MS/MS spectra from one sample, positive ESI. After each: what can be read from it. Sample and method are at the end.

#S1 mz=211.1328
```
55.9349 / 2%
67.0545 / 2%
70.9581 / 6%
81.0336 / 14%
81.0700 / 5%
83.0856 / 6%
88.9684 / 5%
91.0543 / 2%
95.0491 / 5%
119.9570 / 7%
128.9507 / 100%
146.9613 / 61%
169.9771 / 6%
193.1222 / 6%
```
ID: Ion C12H19O3+, likely [M+H]+ of C12H18O3; structure open. Some main peaks are unassigned, so the spectrum may be mixed. tR 323 s.

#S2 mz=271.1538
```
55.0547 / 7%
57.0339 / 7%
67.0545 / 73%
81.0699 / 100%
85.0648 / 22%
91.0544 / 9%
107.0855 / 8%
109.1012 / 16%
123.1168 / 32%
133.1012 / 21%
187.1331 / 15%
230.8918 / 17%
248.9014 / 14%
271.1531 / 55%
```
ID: Best ion formula, uncertain: C14H23O5+. Confidence 0.74. tR 325 s.
Annotated peaks: 271.1531: C14H23O5+ precursor | 187.1331: C10H19O3+ (loss of C4H4O2) | 133.1012: C10H13+ | 123.1168: C9H15+ | 109.1012: C8H13+ | 107.0855: C8H11+ | 91.0544: C7H7+ | 85.0648: C5H9O+ | 81.0699: C6H9+ | 67.0545: C5H7+ | 57.0339: C3H5O+ | 55.0547: C4H7+

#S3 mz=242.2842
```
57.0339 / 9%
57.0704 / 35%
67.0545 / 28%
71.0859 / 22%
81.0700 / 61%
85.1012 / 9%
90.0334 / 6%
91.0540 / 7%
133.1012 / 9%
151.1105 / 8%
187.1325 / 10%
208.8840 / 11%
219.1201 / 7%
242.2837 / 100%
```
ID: Ion formula C16H36N+; adduct and structure open. tR 328 s.

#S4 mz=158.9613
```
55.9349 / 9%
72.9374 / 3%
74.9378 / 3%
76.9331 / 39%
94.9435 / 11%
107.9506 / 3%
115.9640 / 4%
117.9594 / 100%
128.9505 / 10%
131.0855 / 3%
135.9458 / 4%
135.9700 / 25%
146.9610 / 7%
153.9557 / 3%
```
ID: Reads as inorganic or metal-containing ion. Confidence 0.80. tR 329 s.

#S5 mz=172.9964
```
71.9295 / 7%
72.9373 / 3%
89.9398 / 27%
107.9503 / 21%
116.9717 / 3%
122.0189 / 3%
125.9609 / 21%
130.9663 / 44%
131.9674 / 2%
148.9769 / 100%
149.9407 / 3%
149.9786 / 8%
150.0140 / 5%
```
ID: Reads as inorganic or metal-containing ion. Confidence 0.80. tR 330 s.

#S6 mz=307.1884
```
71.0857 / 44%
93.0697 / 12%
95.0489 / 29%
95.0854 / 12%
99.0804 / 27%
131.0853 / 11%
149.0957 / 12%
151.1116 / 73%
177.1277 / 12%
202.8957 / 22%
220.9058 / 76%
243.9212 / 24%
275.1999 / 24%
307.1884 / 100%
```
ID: Small ions: 151.1116 C10H15O+, 149.0957 C10H13O+, 131.0853 C10H11+, 99.0804 C6H11O+, 95.0854 C7H11+, 95.0489 C6H7O+, 93.0697 C7H9+, 71.0857 C5H11+. No confident formula. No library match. tR 330 s.

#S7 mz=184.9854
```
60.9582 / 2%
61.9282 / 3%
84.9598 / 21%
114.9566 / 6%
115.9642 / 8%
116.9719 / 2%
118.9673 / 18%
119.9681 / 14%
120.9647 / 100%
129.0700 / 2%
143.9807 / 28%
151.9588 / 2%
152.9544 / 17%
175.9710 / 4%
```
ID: Reads as inorganic or metal-containing ion. Confidence 0.80. tR 331 s.

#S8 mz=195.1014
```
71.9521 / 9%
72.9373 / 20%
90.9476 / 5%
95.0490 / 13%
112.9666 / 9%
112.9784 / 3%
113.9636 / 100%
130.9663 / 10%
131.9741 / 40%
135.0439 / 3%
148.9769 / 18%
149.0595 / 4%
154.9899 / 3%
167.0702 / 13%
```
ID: Ion C11H15O3+, likely [M+H]+ of C11H14O3; structure open. Some main peaks are unassigned, so the spectrum may be mixed. tR 331 s.

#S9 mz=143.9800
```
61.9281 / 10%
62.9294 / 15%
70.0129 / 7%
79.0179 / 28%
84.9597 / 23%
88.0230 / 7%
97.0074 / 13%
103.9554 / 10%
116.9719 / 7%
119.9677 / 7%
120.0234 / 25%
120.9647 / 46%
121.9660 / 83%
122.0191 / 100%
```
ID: Reads as inorganic or metal-containing ion. Confidence 0.80. tR 332 s.

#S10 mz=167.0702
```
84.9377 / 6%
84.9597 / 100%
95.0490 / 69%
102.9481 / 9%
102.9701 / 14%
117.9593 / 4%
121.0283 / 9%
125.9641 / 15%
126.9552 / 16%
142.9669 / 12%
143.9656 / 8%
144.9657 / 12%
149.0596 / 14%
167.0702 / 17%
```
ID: Ion formula C9H11O3+; adduct and structure open. May be an in-source fragment. Some main peaks are unassigned, so the spectrum may be mixed. tR 333 s.

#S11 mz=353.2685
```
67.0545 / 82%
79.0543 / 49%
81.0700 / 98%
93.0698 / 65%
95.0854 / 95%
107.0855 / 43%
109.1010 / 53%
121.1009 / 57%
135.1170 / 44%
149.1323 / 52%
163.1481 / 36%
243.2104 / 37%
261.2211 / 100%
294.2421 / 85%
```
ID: Tentatively the lipid MG 18:3 (C21H36O4, [M+H]+). Confidence 0.57. tR 333 s.
Annotated peaks: 261.2211: C18H29O+ (loss of C3H8O3) | 243.2104: C18H27+ | 163.1481: C12H19+ | 149.1323: C11H17+ | 135.1170: C10H15+ | 121.1009: C9H13+ | 109.1010: C8H13+ | 107.0855: C8H11+ | 95.0854: C7H11+ | 93.0698: C7H9+ | 81.0700: C6H9+ | 79.0543: C6H7+ | 67.0545: C5H7+

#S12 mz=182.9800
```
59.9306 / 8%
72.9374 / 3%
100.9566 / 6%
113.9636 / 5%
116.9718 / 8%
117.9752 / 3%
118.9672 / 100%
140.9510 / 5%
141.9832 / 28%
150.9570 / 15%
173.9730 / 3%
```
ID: Reads as inorganic or metal-containing ion. Confidence 0.80. tR 333 s.

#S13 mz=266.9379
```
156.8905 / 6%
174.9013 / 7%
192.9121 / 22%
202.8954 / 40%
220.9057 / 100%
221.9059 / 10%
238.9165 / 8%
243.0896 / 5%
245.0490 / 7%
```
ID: Reads as inorganic or metal-containing ion. Confidence 0.80. tR 335 s.

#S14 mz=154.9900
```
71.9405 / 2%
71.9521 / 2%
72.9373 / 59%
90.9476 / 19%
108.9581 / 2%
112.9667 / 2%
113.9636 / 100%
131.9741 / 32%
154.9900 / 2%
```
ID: Reads as inorganic or metal-containing ion. Confidence 0.80. tR 336 s.

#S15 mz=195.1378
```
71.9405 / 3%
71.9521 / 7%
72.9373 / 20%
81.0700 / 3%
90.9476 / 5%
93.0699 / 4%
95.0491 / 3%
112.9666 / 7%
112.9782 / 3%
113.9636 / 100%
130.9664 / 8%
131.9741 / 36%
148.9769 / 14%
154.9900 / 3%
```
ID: Ion C12H19O2+, likely [M+H]+ of C12H18O2; structure open. Some main peaks are unassigned, so the spectrum may be mixed. tR 337 s.

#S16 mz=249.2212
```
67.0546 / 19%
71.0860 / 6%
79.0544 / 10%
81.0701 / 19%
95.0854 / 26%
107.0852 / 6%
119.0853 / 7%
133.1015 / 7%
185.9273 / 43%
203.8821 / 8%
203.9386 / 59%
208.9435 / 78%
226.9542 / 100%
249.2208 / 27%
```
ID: Ion formula C17H29O+; adduct and structure open. This scan alone may not settle the call. Some main peaks are unassigned, so the spectrum may be mixed. tR 337 s.

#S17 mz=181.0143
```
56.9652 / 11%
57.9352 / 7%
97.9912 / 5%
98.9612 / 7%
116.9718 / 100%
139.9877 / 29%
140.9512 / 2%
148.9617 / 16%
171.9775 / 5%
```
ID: Reads as inorganic or metal-containing ion. Confidence 0.80. tR 337 s.

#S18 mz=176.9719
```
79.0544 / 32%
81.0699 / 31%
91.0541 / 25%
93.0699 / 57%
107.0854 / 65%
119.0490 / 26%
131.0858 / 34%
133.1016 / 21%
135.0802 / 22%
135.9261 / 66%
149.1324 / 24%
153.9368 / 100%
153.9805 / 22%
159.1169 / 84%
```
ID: Reads as inorganic or metal-containing ion. This scan alone may not settle the call. Confidence 0.78. tR 340 s.

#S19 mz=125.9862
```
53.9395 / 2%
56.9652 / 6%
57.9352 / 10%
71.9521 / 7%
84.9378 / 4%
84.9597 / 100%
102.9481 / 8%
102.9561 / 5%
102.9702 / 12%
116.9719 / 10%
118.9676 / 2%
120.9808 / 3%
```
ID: Reads as inorganic or metal-containing ion. Confidence 0.80. tR 343 s.

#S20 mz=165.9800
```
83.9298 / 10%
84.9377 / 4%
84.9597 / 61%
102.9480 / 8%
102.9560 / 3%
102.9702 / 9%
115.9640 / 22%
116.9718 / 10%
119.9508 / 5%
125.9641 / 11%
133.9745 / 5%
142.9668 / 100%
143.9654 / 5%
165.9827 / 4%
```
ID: Reads as inorganic or metal-containing ion. Confidence 0.80. tR 345 s.

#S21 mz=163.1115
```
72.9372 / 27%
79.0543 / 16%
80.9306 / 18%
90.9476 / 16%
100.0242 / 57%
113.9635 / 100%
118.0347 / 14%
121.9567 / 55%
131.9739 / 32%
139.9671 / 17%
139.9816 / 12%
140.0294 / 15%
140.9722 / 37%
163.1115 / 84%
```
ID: Best ion formula, uncertain: C11H15O+. This scan alone may not settle the call. Some main peaks are unassigned, so the spectrum may be mixed. tR 345 s.

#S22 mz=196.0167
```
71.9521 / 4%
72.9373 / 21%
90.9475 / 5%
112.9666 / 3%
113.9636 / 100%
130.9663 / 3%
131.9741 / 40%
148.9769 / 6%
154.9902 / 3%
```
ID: Reads as inorganic or metal-containing ion. Confidence 0.80. tR 346 s.

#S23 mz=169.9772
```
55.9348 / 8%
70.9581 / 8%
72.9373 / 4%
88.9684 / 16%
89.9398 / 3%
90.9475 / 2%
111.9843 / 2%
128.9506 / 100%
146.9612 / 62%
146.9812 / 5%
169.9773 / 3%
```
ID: Reads as inorganic or metal-containing ion. Confidence 0.80. tR 347 s.

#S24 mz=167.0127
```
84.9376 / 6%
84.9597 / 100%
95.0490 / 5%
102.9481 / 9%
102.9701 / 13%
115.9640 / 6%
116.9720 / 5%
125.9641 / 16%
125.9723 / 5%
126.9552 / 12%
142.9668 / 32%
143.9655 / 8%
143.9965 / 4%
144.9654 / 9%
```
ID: Reads as inorganic or metal-containing ion. Confidence 0.80. tR 347 s.

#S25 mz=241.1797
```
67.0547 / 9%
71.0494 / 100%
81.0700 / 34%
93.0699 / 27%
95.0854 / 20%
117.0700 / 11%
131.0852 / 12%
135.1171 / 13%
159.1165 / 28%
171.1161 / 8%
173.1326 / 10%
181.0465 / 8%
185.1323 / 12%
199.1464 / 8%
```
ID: Ion C14H25O3+, likely [M+H]+ of C14H24O3; structure open. Confidence 0.83. tR 347 s.
Structure candidates for C14H24O3 [M+H]+, most likely first: methyl 12-methoxydodeca-9,11-dienoate, COC=CC=CCCCCCCCC(=O)OC, p=0.18 | something else, p=0.82
Annotated peaks: 173.1326: C13H17+ (loss of CH8O3) | 171.1161: C13H15+ (loss of CH10O3) | 159.1165: C12H15+ (loss of C2H10O3) | 135.1171: C10H15+ | 131.0852: C10H11+ | 117.0700: C9H9+ | 95.0854: C7H11+ | 93.0699: C7H9+ | 81.0700: C6H9+ | 71.0494: C4H7O+ | 67.0547: C5H7+

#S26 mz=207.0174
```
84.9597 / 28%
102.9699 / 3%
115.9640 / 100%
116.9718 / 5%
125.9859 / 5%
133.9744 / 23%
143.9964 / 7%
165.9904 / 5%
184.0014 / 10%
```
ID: Reads as inorganic or metal-containing ion. Confidence 0.80. tR 348 s.

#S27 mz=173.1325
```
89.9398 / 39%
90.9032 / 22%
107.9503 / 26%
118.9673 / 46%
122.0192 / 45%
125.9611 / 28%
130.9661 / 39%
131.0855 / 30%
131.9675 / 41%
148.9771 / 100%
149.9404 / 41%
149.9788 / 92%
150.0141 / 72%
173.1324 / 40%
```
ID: Ion formula C13H17+; adduct and structure open. This scan alone may not settle the call. Some main peaks are unassigned, so the spectrum may be mixed. tR 350 s.

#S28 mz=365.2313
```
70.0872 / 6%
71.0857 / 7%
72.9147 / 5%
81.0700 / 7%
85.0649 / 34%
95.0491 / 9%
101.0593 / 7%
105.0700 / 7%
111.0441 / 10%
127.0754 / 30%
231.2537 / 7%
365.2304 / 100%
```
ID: Best ion formula, uncertain: C21H33O5+. Confidence 0.70. tR 351 s.
Structure candidates for C21H32O5 [M+H]+, most likely first: CC(C)=CCC(O)C1(O)C(O)=C(C(=O)CC(C)C)C(=O)C1CC=C(C)C, p=0.11 | CCC(O)CC1CC(CC2CC(C)OC(c3ccccc3)O2)OC(C)O1, p=0.04 | something else, p=0.85
Annotated peaks: 365.2304: C21H33O5+ precursor | 127.0754: C7H11O2+ | 111.0441: C6H7O2+ | 105.0700: C8H9+ | 101.0593: C5H9O2+ | 95.0491: C6H7O+ | 85.0649: C5H9O+ | 81.0700: C6H9+ | 71.0857: C5H11+

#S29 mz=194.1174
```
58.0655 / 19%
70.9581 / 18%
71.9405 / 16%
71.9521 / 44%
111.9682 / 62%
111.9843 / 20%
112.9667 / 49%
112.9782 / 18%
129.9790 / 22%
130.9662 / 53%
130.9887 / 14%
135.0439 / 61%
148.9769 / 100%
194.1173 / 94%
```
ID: Ion formula C11H16NO2+; adduct and structure open. Some main peaks are unassigned, so the spectrum may be mixed. tR 352 s.

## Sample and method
Organism: Mus musculus
Acquired on: Q Exactive
Extract: methanol-water (1:1)
Method: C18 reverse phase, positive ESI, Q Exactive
Sex: female
Data set: ABX 3D Mouse Plates 17-21
Keywords: Antibiotics, mouse models
